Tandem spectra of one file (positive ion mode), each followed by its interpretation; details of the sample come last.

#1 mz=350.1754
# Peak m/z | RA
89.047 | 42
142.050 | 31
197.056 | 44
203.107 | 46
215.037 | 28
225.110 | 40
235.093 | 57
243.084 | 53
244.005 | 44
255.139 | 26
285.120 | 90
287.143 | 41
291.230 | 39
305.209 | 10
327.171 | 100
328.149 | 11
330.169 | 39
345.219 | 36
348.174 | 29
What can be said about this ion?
Mass differences fit HF to 330.169. Fragments with one fitting formula: 142.050 C6H8NO3+. Formula: undetermined. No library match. Observed at 1.3 min.

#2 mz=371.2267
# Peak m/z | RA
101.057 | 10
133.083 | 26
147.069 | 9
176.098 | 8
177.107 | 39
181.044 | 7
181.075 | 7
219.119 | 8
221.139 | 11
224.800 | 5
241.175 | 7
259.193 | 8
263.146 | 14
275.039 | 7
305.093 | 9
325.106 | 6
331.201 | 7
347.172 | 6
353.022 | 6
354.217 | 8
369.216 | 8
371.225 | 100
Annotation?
Best ion formula, uncertain: C16H35O9+. Observed at 1.9 min.

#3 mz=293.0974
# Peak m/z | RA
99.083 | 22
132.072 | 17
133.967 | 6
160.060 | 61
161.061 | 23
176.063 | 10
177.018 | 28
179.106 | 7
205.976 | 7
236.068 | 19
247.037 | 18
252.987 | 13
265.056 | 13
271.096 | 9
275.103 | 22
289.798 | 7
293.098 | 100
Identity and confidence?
Tentatively EDTA, O=C(O)CN(CCN(CC(=O)O)CC(=O)O)CC(=O)O (C10H16N2O8, [M+H]+). Observed at 1.0 min.

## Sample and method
Source: Homo sapiens
MS platform: maXis
Study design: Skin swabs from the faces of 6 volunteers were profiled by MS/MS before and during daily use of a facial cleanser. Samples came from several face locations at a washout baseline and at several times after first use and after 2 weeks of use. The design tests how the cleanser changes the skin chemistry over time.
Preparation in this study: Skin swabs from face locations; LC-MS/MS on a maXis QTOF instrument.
Sample: material: facial skin swab; time: day 14, 88 hours after use; treatment: Colgate facial cleanser
Dataset: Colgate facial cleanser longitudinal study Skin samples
